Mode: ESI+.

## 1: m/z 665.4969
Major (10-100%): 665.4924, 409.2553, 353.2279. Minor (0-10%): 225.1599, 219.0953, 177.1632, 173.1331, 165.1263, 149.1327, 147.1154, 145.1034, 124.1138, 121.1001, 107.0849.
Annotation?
Fragments with one fitting formula: 149.1327 C11H17+, 147.1154 C11H15+, 107.0849 C8H11+. Retention 16.1 min.

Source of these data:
Organism or sample type: Oldenlandia diffusa
Instrument: 6545 Q-TOF LC/MS
Preparation in this study: 50% ethanol extract; LC-Q-TOF (Agilent 6545), positive ion mode, data-dependent acquisition.
Extract: 50% ethanol
Material: herbal medicine (traditional Chinese medicine) extract
Study: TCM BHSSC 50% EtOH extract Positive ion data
